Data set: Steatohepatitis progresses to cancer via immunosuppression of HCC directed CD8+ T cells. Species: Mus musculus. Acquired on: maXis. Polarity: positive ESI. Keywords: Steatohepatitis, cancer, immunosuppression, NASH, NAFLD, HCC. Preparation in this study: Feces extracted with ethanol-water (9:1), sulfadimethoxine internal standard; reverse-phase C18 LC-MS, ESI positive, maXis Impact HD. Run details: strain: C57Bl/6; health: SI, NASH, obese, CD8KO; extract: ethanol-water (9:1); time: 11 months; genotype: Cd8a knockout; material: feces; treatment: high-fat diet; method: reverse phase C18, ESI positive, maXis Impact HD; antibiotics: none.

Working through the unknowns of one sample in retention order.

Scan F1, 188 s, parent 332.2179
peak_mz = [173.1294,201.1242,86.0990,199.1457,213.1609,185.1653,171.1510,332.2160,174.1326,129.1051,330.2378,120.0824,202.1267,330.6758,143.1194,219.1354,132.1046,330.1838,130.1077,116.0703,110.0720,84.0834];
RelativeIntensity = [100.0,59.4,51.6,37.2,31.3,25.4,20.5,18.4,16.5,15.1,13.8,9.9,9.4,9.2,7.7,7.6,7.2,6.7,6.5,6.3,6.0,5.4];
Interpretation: Tentative composition C15H30N3O5+. A better scan would help confirm this. Estimated probability 0.80.
Fragment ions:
- m/z 332.2160 precursor
- m/z 219.1354 C9H19N2O4+
- m/z 213.1609 C11H21N2O2+
- m/z 201.1242 C9H17N2O3+
- m/z 199.1457 C10H19N2O2+
- m/z 185.1653 C10H21N2O+
- m/z 173.1294 C8H17N2O2+
- m/z 143.1194 C7H15N2O+
- m/z 116.0703 C5H10NO2+
- m/z 110.0720 C5H8N3+
Candidates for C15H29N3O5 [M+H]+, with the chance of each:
- Ser-Ile-Ile, CCC(C)C(NC(=O)C(NC(=O)C(N)CO)C(C)CC)C(=O)O, p=0.07
- Ser-Leu-Leu, CC(C)CC(NC(=O)C(CC(C)C)NC(=O)C(N)CO)C(=O)O, p=0.07
- Ser-Ile-Leu, CCC(C)C(NC(=O)C(N)CO)C(=O)NC(CC(C)C)C(=O)O, p=0.05
- Leu-Ser-Ile, CCC(C)C(NC(=O)C(CO)NC(=O)C(N)CC(C)C)C(=O)O, p=0.05
- Ser-Leu-Ile, CCC(C)C(NC(=O)C(CC(C)C)NC(=O)C(N)CO)C(=O)O, p=0.04
- none of these, p=0.72

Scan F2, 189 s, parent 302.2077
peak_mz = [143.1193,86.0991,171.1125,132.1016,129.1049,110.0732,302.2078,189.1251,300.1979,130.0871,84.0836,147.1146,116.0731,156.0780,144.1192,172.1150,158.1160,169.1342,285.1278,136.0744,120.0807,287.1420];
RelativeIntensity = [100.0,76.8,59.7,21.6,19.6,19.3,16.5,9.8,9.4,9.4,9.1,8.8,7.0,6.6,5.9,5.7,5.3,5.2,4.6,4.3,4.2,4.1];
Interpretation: Likely formula C14H27N3O4 ([M+H]+, ion C14H28N3O4+). A better scan would help confirm this. Estimated probability 0.76.
Fragment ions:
- m/z 302.2078 precursor
- m/z 189.1251 C8H17N2O3+
- m/z 171.1125 C8H15N2O2+
- m/z 169.1342 C9H17N2O+
- m/z 156.0780 C6H10N3O2+
- m/z 143.1193 C7H15N2O+
- m/z 132.1016 C6H14NO2+
- m/z 130.0871 C6H12NO2+
- m/z 120.0807 C8H10N+
Candidates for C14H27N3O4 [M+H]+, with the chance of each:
- Gly-Leu-Ile, CCC(C)C(NC(=O)C(CC(C)C)NC(=O)CN)C(=O)O, p=0.11
- Gly-Ile-Ile, CCC(C)C(NC(=O)C(NC(=O)CN)C(C)CC)C(=O)O, p=0.07
- Gly-Ile-Leu, CCC(C)C(NC(=O)CN)C(=O)NC(CC(C)C)C(=O)O, p=0.07
- Ala-Val-Leu, CC(C)CC(NC(=O)C(NC(=O)C(C)N)C(C)C)C(=O)O, p=0.04
- none of these, p=0.71

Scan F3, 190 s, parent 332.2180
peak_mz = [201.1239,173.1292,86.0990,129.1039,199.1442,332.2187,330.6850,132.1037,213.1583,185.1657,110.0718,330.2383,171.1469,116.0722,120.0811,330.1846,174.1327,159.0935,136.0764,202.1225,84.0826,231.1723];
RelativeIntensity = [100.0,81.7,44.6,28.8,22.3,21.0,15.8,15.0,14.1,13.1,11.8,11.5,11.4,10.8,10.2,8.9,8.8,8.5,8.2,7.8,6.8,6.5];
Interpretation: Tentative composition C15H30N3O5+. A better scan would help confirm this. Estimated probability 0.80.
Fragment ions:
- m/z 332.2187 precursor
- m/z 231.1723 C11H23N2O3+
- m/z 202.1225 C13H16NO+
- m/z 201.1239 C9H17N2O3+
- m/z 199.1442 C10H19N2O2+
- m/z 185.1657 C10H21N2O+
- m/z 173.1292 C8H17N2O2+
- m/z 136.0764 C8H10NO+
- m/z 120.0811 C8H10N+
- m/z 110.0718 C5H8N3+
Candidates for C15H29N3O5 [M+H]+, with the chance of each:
- Ser-Ile-Ile, CCC(C)C(NC(=O)C(NC(=O)C(N)CO)C(C)CC)C(=O)O, p=0.07
- Ser-Leu-Leu, CC(C)CC(NC(=O)C(CC(C)C)NC(=O)C(N)CO)C(=O)O, p=0.07
- Ser-Ile-Leu, CCC(C)C(NC(=O)C(N)CO)C(=O)NC(CC(C)C)C(=O)O, p=0.05
- Leu-Ser-Ile, CCC(C)C(NC(=O)C(CO)NC(=O)C(N)CC(C)C)C(=O)O, p=0.05
- Ser-Leu-Ile, CCC(C)C(NC(=O)C(CC(C)C)NC(=O)C(N)CO)C(=O)O, p=0.04
- none of these, p=0.72

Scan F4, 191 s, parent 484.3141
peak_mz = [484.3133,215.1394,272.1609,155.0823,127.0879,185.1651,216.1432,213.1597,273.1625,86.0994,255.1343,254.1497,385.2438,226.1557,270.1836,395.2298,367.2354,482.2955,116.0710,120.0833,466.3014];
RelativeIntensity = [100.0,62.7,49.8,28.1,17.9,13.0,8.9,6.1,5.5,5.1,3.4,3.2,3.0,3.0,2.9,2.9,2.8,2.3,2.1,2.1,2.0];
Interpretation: [M+H]+ of C23H41N5O6; a weak lead is CC(C)CC(NC(=O)C(N)C(C)C)C(=O)NCC(=O)N1CCCC1C(=O)NC(C(=O)O)C(C)C or something close to it. Likely class: Polypeptides. Estimated probability 0.52.
Fragment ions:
- m/z 484.3133 precursor
- m/z 395.2298 C19H31N4O5+
- m/z 367.2354 C18H31N4O4+
- m/z 272.1609 C12H22N3O4+
- m/z 255.1343 C12H19N2O4+
- m/z 254.1497 C12H20N3O3+
- m/z 226.1557 C11H20N3O2+
- m/z 215.1394 C10H19N2O3+
- m/z 213.1597 C11H21N2O2+
- m/z 185.1651 C10H21N2O+
- m/z 155.0823 C7H11N2O2+
- m/z 127.0879 C6H11N2O+
Candidates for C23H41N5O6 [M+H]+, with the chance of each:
- CC(C)CC(NC(=O)C(N)C(C)C)C(=O)NCC(=O)N1CCCC1C(=O)NC(C(=O)O)C(C)C, p=0.37
- CCC(C)C(NC(=O)C(N)C(C)C)C(=O)NCC(=O)N1CCCC1C(=O)NC(C(=O)O)C(C)C (in silico), p=0.04
- CCC(C)C(N)C(=O)NC(C(=O)NCC(=O)N1CCCC1C(=O)NC(C(=O)O)C(C)C)C(C)C (in silico), p=0.04
- none of these, p=0.55

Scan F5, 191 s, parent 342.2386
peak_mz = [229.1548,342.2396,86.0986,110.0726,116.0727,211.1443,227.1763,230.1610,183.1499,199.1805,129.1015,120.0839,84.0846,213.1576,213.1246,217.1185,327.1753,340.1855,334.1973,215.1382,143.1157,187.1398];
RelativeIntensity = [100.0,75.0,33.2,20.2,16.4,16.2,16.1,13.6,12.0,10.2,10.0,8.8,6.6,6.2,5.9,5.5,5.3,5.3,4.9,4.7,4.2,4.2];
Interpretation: [M+H]+ of C17H31N3O4; a weak lead is diprotin A, CCC(C)C(N)C(=O)N1CCCC1C(=O)NC(C(=O)O)C(C)CC or something close to it. Likely class: Carboxylic acids and derivatives. Estimated probability 0.56.
Fragment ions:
- m/z 342.2396 precursor
- m/z 229.1548 C11H21N2O3+
- m/z 227.1763 C12H23N2O2+
- m/z 217.1185 C9H17N2O4+
- m/z 213.1246 C10H17N2O3+
- m/z 211.1443 C11H19N2O2+
- m/z 199.1805 C11H23N2O+
- m/z 183.1499 C10H19N2O+
- m/z 110.0726 C5H8N3+
Candidates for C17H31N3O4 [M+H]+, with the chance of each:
- diprotin A, CCC(C)C(N)C(=O)N1CCCC1C(=O)NC(C(=O)O)C(C)CC, p=0.23
- Ile-Ile-Pro, CCC(C)C(N)C(=O)NC(C(=O)N1CCCC1C(=O)O)C(C)CC, p=0.05
- Leu-Ile-Pro, CCC(C)C(NC(=O)C(N)CC(C)C)C(=O)N1CCCC1C(=O)O, p=0.05
- Leu-Pro-Ile, CCC(C)C(NC(=O)C1CCCN1C(=O)C(N)CC(C)C)C(=O)O, p=0.04
- Ile-Leu-Pro, CCC(C)C(N)C(=O)NC(CC(C)C)C(=O)N1CCCC1C(=O)O, p=0.04
- none of these, p=0.59

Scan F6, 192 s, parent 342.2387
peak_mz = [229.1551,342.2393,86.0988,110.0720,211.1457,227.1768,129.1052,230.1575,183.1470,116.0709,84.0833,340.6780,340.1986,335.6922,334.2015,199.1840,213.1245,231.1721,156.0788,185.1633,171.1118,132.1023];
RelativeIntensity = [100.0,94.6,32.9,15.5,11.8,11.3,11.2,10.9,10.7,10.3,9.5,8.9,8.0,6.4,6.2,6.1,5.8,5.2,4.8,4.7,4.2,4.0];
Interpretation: Likely formula C17H31N3O4 ([M+H]+, ion C17H32N3O4+). A better scan would help confirm this. Estimated probability 0.91.
Fragment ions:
- m/z 342.2393 precursor
- m/z 231.1721 C11H23N2O3+
- m/z 229.1551 C11H21N2O3+
- m/z 227.1768 C12H23N2O2+
- m/z 213.1245 C10H17N2O3+
- m/z 211.1457 C11H19N2O2+
- m/z 132.1023 C6H14NO2+
- m/z 116.0709 C5H10NO2+
- m/z 110.0720 C5H8N3+
Candidates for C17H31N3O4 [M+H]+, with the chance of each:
- diprotin A, CCC(C)C(N)C(=O)N1CCCC1C(=O)NC(C(=O)O)C(C)CC, p=0.29
- Leu-Pro-Ile, CCC(C)C(NC(=O)C1CCCN1C(=O)C(N)CC(C)C)C(=O)O, p=0.08
- Ile-Pro-Leu, CCC(C)C(N)C(=O)N1CCCC1C(=O)NC(CC(C)C)C(=O)O, p=0.04
- none of these, p=0.59

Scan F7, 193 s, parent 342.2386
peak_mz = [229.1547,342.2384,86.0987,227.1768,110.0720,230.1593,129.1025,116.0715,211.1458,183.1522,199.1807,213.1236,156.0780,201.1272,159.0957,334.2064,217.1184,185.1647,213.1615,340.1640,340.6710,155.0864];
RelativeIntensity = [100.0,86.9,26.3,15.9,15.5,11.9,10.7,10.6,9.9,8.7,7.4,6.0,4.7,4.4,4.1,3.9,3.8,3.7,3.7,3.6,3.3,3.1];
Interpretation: [M+H]+ of C17H31N3O4; probably diprotin A, CCC(C)C(N)C(=O)N1CCCC1C(=O)NC(C(=O)O)C(C)CC or a near isomer. Estimated probability 0.89.
Fragment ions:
- m/z 342.2384 precursor
- m/z 229.1547 C11H21N2O3+
- m/z 227.1768 C12H23N2O2+
- m/z 213.1236 C10H17N2O3+
- m/z 211.1458 C11H19N2O2+
- m/z 201.1272 C14H17O+
- m/z 199.1807 C11H23N2O+
- m/z 156.0780 C6H10N3O2+
- m/z 129.1025 C6H13N2O+
- m/z 116.0715 C5H10NO2+
- m/z 110.0720 C5H8N3+
Candidates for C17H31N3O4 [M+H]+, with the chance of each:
- diprotin A, CCC(C)C(N)C(=O)N1CCCC1C(=O)NC(C(=O)O)C(C)CC, p=0.31
- Leu-Pro-Ile, CCC(C)C(NC(=O)C1CCCN1C(=O)C(N)CC(C)C)C(=O)O, p=0.06
- Ile-Pro-Leu, CCC(C)C(N)C(=O)N1CCCC1C(=O)NC(CC(C)C)C(=O)O, p=0.04
- Leu-Pro-Leu, CC(C)CC(N)C(=O)N1CCCC1C(=O)NC(CC(C)C)C(=O)O, p=0.03
- none of these, p=0.56

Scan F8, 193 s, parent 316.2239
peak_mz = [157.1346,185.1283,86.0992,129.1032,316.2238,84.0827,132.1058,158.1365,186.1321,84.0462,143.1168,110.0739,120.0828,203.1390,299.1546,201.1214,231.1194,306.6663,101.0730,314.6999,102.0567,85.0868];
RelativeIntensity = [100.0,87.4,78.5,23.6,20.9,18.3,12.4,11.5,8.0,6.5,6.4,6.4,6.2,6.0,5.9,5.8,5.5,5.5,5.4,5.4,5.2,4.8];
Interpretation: By mass alone: 157.1346 C8H17N2O+, 129.1032 C6H13N2O+.

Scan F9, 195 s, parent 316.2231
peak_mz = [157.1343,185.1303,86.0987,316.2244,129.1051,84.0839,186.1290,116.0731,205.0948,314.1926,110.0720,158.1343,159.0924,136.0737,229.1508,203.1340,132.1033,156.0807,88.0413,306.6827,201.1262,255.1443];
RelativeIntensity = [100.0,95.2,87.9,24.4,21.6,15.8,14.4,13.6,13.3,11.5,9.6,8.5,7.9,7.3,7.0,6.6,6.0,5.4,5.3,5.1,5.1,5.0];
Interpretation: By mass alone: 157.1343 C8H17N2O+.

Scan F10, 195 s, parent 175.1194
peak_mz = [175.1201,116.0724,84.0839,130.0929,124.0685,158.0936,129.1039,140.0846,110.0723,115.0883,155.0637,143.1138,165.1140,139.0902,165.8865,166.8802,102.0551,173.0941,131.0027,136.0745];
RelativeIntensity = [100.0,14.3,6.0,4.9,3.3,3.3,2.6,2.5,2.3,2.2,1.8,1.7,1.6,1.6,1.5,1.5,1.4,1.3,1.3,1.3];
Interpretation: Tentative composition C6H15N4O2+.

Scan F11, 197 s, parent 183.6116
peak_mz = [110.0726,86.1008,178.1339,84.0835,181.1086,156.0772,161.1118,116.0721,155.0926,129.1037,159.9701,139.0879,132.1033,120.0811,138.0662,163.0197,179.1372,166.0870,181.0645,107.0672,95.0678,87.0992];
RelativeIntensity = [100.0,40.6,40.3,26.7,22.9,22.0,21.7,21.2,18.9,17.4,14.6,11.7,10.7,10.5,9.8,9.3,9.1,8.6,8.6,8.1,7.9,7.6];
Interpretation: Unassigned.

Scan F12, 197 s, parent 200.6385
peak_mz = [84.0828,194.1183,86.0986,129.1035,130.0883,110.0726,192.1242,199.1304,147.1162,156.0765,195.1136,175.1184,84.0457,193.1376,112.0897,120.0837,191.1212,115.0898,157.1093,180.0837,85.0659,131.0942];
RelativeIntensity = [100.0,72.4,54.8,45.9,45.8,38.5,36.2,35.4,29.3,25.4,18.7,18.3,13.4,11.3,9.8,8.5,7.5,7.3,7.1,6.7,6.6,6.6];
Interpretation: No annotation.

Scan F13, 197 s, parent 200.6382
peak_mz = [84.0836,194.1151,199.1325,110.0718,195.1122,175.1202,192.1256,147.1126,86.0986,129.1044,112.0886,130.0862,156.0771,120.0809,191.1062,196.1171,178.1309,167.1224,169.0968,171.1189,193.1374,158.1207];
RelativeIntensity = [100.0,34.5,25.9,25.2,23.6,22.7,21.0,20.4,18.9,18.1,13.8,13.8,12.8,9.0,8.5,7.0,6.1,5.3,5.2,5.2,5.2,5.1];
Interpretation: No confident match or formula.

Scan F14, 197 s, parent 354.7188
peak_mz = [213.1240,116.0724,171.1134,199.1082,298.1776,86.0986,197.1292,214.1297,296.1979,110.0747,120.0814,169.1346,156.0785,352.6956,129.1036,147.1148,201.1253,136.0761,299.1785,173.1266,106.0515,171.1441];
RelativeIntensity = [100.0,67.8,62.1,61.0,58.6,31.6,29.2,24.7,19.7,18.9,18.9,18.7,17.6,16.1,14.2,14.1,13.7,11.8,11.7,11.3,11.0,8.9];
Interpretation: By mass alone: 120.0814 C8H10N+.

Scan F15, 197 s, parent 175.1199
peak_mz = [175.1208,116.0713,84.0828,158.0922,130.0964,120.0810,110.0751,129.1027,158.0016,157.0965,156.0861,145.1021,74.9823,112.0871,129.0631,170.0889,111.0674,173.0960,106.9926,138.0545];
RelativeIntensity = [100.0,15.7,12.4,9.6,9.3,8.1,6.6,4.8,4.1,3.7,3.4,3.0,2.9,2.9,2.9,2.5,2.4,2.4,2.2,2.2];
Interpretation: [M+H]+ of C6H14N4O2; a weak lead is Arginine, NC(N)=NCCCC(N)C(=O)O or something close to it.

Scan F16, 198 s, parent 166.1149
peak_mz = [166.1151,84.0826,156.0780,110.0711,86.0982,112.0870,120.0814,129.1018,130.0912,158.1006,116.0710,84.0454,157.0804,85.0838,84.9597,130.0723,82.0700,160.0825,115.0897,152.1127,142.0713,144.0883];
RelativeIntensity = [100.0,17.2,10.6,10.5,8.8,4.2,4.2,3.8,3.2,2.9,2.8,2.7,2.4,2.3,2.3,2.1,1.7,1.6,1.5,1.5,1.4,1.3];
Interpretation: No confident match or formula.

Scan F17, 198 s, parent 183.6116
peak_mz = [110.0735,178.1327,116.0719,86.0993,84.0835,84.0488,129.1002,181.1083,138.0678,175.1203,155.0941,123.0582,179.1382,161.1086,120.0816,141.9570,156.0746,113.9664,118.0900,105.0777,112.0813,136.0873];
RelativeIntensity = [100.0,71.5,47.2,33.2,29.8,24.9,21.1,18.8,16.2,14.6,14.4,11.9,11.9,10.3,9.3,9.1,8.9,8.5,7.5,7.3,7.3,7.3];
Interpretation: No confident match or formula.

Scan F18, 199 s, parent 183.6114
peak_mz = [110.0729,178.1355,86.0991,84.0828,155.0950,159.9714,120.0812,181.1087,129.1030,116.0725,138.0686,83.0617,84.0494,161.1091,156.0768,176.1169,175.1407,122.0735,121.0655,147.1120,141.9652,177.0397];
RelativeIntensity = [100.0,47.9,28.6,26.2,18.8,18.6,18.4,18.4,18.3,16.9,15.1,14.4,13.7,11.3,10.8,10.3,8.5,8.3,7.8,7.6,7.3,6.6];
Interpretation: Unassigned.

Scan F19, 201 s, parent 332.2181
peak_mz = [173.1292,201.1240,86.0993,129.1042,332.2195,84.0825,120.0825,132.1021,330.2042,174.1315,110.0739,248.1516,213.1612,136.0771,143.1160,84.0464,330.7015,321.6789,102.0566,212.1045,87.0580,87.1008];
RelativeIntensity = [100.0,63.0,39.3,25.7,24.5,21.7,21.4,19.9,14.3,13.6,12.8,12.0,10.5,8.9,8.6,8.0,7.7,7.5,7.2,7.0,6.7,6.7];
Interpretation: Likely formula C15H29N3O5 ([M+H]+, ion C15H30N3O5+). Estimated probability 0.74.
Fragment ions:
- m/z 332.2195 precursor
- m/z 248.1516 C14H20N2O2+•
- m/z 213.1612 C11H21N2O2+
- m/z 201.1240 C9H17N2O3+
- m/z 173.1292 C8H17N2O2+
- m/z 136.0771 C8H10NO+
- m/z 132.1021 C6H14NO2+
Candidates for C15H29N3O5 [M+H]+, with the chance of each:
- Ser-Leu-Leu, CC(C)CC(NC(=O)C(CC(C)C)NC(=O)C(N)CO)C(=O)O, p=0.21
- Ser-Ile-Ile, CCC(C)C(NC(=O)C(NC(=O)C(N)CO)C(C)CC)C(=O)O, p=0.14
- Ser-Ile-Leu, CCC(C)C(NC(=O)C(N)CO)C(=O)NC(CC(C)C)C(=O)O, p=0.12
- Ser-Leu-Ile, CCC(C)C(NC(=O)C(CC(C)C)NC(=O)C(N)CO)C(=O)O, p=0.08
- none of these, p=0.45

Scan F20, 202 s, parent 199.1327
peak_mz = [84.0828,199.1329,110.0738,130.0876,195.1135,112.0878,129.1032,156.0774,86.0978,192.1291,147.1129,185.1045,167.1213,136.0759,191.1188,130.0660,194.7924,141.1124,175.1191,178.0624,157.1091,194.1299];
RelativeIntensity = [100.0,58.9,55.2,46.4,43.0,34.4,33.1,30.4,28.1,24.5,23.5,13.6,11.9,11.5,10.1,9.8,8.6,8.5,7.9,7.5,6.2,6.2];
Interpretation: By mass alone: 130.0876 C6H12NO2+, 129.1032 C6H13N2O+.

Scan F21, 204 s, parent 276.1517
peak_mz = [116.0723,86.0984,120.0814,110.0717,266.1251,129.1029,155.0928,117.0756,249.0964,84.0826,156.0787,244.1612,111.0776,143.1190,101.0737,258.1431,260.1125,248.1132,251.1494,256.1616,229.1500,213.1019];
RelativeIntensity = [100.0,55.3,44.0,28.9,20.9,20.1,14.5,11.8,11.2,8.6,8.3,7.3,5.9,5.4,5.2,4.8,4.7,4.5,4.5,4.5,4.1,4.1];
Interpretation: By mass alone: 143.1190 C7H15N2O+, 120.0814 C8H10N+, 110.0717 C5H8N3+.

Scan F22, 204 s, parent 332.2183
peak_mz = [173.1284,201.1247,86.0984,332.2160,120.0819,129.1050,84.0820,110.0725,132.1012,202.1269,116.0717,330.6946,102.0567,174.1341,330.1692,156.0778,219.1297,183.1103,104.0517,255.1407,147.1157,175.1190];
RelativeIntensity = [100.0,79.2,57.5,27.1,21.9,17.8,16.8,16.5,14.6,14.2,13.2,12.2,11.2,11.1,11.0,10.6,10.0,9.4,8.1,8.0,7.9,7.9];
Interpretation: Tentative composition C15H30N3O5+. A better scan would help confirm this. Estimated probability 0.72.
Fragment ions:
- m/z 332.2160 precursor
- m/z 201.1247 C9H17N2O3+
- m/z 173.1284 C8H17N2O2+
- m/z 156.0778 C6H10N3O2+
- m/z 120.0819 C8H10N+
- m/z 116.0717 C5H10NO2+
- m/z 110.0725 C5H8N3+
- m/z 84.0820 C5H10N+
Candidates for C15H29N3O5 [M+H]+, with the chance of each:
- Ser-Leu-Leu, CC(C)CC(NC(=O)C(CC(C)C)NC(=O)C(N)CO)C(=O)O, p=0.13
- Ser-Ile-Ile, CCC(C)C(NC(=O)C(NC(=O)C(N)CO)C(C)CC)C(=O)O, p=0.09
- Ser-Ile-Leu, CCC(C)C(NC(=O)C(N)CO)C(=O)NC(CC(C)C)C(=O)O, p=0.07
- Ser-Leu-Ile, CCC(C)C(NC(=O)C(CC(C)C)NC(=O)C(N)CO)C(=O)O, p=0.05
- none of these, p=0.66
